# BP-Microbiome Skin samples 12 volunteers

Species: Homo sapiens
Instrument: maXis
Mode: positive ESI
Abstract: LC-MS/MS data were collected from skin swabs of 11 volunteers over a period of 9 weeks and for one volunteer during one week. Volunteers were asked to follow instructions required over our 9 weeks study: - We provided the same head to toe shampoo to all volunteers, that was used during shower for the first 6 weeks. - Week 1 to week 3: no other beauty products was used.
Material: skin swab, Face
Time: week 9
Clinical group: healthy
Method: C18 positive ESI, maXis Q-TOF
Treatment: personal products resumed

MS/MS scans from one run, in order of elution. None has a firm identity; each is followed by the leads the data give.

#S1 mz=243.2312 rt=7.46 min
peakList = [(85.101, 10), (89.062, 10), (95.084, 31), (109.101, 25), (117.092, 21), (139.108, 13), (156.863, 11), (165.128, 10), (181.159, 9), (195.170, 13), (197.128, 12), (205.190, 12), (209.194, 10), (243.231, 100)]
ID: Ion C15H31O2+, likely [M+H]+ of C15H30O2; structure open.

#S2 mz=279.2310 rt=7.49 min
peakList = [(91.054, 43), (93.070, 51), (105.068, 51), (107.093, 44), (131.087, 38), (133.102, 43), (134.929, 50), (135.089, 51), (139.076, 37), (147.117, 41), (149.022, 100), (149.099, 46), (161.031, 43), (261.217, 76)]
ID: By mass alone: 147.117 C11H15+, 133.102 C10H13+, 93.070 C7H9+, 91.054 C7H7+. Often a marker: 91.054 (benzyl or tropylium); isomers are possible. Formula: undetermined. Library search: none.

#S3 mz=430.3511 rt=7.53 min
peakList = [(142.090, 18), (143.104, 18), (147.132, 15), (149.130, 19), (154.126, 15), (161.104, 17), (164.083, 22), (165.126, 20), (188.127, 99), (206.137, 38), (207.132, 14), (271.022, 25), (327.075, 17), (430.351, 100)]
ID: Composition C24H48NO5+; not identified further. This scan alone may not settle the call.

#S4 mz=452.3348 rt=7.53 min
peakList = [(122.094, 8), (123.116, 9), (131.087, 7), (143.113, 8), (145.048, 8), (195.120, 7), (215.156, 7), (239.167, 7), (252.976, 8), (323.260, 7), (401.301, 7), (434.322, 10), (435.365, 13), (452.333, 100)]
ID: Composition C24H47NNaO5+; not identified further. Another ion of the same compound would help confirm this.

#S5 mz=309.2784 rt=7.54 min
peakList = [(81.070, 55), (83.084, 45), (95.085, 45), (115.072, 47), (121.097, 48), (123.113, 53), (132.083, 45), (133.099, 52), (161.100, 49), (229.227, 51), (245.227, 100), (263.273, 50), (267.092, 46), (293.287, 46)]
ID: Ion formula probably C20H37O2+. Some main peaks are unassigned, so the spectrum may be mixed.

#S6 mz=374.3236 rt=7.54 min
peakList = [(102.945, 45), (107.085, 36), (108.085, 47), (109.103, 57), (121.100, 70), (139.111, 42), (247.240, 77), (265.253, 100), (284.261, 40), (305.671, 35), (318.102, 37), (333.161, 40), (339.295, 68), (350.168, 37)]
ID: Composition C21H44NO4+; not identified further. This scan alone may not settle the call. Some main peaks are unassigned, so the spectrum may be mixed.

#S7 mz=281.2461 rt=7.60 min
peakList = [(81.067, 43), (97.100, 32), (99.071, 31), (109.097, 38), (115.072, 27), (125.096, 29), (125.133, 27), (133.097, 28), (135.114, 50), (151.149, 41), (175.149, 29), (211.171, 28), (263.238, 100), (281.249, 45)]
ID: Ion formula probably C18H33O2+. Some main peaks are unassigned, so the spectrum may be mixed.

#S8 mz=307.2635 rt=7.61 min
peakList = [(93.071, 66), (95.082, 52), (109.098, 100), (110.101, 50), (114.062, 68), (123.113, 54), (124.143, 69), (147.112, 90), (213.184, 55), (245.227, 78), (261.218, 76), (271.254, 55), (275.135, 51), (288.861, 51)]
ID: Composition C20H35O2+; not identified further. Some main peaks are unassigned, so the spectrum may be mixed.

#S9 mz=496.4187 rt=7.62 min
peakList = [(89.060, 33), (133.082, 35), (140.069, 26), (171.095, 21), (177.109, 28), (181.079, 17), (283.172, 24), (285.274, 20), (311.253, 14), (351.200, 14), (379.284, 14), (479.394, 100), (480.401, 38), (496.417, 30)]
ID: Ion formula probably C26H58NO7+. This scan alone may not settle the call. Some main peaks are unassigned, so the spectrum may be mixed.

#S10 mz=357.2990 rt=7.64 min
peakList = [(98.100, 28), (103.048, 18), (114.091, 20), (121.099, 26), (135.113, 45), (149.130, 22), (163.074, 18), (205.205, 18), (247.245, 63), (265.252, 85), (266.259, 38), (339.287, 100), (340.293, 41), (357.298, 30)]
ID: Composition C21H41O4+; not identified further. Some main peaks are unassigned, so the spectrum may be mixed.

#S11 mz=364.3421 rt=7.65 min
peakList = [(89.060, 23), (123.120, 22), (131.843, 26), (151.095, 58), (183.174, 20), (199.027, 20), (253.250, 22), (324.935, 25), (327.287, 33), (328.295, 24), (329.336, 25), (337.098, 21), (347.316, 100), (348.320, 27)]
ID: Ion formula probably C20H46NO4+. This scan alone may not settle the call. Some main peaks are unassigned, so the spectrum may be mixed.

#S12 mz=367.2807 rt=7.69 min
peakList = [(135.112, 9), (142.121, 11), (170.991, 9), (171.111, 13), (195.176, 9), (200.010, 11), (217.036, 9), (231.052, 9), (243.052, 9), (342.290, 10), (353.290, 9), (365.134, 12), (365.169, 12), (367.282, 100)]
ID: Ion formula probably C20H40NaO4+. Another ion of the same compound would help confirm this.

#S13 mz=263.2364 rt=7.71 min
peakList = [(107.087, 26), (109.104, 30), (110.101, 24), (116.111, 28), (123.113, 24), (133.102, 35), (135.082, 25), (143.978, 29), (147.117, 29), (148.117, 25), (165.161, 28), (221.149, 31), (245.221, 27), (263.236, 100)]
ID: Composition C18H31O+; not identified further. Some main peaks are unassigned, so the spectrum may be mixed.

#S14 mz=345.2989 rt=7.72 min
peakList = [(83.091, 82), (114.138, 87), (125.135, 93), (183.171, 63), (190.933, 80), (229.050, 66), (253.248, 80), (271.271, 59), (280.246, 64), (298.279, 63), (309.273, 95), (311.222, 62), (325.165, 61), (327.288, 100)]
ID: Ion formula probably C20H41O4+. Some main peaks are unassigned, so the spectrum may be mixed.

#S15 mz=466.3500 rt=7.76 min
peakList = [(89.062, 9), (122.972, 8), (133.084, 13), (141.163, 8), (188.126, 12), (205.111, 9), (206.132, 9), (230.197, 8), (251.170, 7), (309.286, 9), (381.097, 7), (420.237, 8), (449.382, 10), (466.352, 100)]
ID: Ion formula probably C25H49NNaO5+. Another ion of the same compound would help confirm this.

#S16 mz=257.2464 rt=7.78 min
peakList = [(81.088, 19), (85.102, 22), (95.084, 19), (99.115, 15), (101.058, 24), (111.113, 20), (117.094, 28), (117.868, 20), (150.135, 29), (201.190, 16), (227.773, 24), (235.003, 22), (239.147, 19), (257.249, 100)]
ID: Composition C16H33O2+; not identified further. This scan alone may not settle the call. Some main peaks are unassigned, so the spectrum may be mixed.

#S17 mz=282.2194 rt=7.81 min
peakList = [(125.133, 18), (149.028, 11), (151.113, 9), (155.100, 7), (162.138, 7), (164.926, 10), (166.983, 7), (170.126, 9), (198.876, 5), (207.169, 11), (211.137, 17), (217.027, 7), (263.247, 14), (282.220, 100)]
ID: By mass alone: 151.113 C10H15O+, 125.133 C9H17+. Formula: undetermined. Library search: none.

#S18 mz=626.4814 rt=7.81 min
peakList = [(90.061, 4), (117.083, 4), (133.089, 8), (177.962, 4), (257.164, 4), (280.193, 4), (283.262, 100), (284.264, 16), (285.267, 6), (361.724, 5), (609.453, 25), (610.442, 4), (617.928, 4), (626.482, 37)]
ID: Tentatively CCCCCCCCCCCCCCCC(=O)OCCOCCOCCOCCOCCOCCOCCOCCO or a related isomer (C32H64O10, [M+NH4]+).
Peak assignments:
- 283.262: C18H35O2+
- 609.453: C32H65O10+ (NH3 lost)
- 626.482: C32H68NO10+ precursor
Possible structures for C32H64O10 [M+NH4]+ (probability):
- CCCCCCCCCCCCCCCC(=O)OCCOCCOCCOCCOCCOCCOCCOCCO (0.69)
- other (0.31)

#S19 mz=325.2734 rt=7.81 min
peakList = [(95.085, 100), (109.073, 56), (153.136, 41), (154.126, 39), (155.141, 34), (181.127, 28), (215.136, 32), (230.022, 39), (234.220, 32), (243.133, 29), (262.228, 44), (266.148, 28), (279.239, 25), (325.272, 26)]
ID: Ion formula probably C20H37O3+. This scan alone may not settle the call. Some main peaks are unassigned, so the spectrum may be mixed.

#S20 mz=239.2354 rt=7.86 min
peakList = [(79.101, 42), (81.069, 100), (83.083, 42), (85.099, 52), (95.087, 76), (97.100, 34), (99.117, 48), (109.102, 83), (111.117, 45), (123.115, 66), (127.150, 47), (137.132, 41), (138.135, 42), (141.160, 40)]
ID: By mass alone: 111.117 C8H15+, 99.117 C7H15+, 97.100 C7H13+. Formula: undetermined. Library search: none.

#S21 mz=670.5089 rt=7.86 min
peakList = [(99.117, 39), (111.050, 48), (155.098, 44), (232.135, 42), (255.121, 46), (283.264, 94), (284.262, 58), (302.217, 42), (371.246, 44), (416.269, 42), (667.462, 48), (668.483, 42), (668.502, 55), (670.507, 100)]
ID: Composition C34H72NO11+; not identified further. This scan alone may not settle the call. Some main peaks are unassigned, so the spectrum may be mixed.

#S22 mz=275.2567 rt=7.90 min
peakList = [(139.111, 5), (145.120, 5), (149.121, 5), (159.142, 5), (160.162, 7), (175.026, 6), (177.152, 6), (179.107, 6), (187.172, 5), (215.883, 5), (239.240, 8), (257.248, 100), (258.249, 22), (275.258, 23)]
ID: Ion C16H35O3+, likely [M+H]+ of C16H34O3; structure open. This scan alone may not settle the call.
Peak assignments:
- 139.111: C9H15O+
- 257.248: C16H33O2+ (H2O lost)
- 275.258: C16H35O3+ precursor

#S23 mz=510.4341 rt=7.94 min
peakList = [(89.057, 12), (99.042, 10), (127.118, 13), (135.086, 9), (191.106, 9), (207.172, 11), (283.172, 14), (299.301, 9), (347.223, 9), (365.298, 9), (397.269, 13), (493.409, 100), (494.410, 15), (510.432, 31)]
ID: Tentatively CCCCCCCCCCCCCCCOCCOCCOCCOCCOCCOCCO or a related isomer (C27H56O7, [M+NH4]+). Class: Organooxygen compounds. This scan alone may not settle the call.
Peak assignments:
- 191.106: C12H15O2+
- 493.409: C27H57O7+ (NH3 lost)
- 510.432: C27H60NO7+ precursor
Possible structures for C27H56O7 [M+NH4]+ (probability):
- CCCCCCCCCCCCCCCOCCOCCOCCOCCOCCOCCO (0.58)
- other (0.42)

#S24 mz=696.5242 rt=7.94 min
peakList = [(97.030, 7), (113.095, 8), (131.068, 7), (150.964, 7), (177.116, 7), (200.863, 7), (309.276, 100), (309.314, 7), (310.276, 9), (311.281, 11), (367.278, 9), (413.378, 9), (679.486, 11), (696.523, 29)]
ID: Tentatively CCCCCCCCC=CCCCCCCCC(=O)OCCOCCOCCOCCOCCOCCOCCOCCOCCO or a related isomer (C36H70O11, [M+NH4]+). Class: Fatty Acyls. This scan alone may not settle the call.
Peak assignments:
- 113.095: C7H13O+
- 309.276: C20H37O2+
- 309.314: C21H41O+
- 696.523: C36H74NO11+ precursor
Possible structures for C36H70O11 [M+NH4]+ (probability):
- CCCCCCCCC=CCCCCCCCC(=O)OCCOCCOCCOCCOCCOCCOCCOCCOCCO (0.62)
- other (0.38)

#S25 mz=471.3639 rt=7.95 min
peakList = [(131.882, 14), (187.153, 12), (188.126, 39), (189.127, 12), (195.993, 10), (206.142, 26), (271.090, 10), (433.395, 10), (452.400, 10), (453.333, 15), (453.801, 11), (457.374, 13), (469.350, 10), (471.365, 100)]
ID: Ion formula probably C25H52NaO6+. Another ion of the same compound would help confirm this. Some main peaks are unassigned, so the spectrum may be mixed.

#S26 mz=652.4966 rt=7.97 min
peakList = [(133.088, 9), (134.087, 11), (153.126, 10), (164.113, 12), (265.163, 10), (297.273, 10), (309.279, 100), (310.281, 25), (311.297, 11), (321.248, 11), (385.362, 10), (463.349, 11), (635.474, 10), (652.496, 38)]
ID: Tentatively CCCCCCCCC=CCCCCCCCC(=O)OCCOCCOCCOCCOCCOCCOCCOCCO or a related isomer (C34H66O10, [M+NH4]+). Class: Fatty Acyls. This scan alone may not settle the call.
Peak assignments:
- 153.126: C10H17O+
- 265.163: C12H25O6+
- 309.279: C20H37O2+
- 635.474: C34H67O10+ (NH3 lost)
- 652.496: C34H70NO10+ precursor
Possible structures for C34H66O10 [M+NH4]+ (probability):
- CCCCCCCCC=CCCCCCCCC(=O)OCCOCCOCCOCCOCCOCCOCCOCCO (0.55)
- other (0.45)

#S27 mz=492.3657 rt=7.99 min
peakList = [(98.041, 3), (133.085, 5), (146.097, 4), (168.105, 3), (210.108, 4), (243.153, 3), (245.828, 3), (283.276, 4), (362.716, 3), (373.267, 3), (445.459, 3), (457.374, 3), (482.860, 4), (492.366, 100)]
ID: Composition C27H51NNaO5+; not identified further. Another ion of the same compound would help confirm this.

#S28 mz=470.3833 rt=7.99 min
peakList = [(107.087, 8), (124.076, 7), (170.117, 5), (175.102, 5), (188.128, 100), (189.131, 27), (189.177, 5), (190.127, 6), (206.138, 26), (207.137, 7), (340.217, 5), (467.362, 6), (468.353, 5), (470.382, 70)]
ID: Ion C27H52NO5+, likely [M+H]+ of C27H51NO5; structure open. Class: Fatty Acyls. This scan alone may not settle the call.
Peak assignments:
- 107.087: C8H11+
- 124.076: C7H10NO+
- 170.117: C9H16NO2+
- 188.128: C9H18NO3+
- 206.138: C9H20NO4+
- 207.137: C13H19O2+
- 470.382: C27H52NO5+ precursor

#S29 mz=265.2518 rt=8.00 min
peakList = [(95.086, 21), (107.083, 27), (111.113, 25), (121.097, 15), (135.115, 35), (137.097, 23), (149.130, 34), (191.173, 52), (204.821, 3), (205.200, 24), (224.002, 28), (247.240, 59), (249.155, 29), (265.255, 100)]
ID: Ion formula probably C18H33O+. May be an in-source fragment.
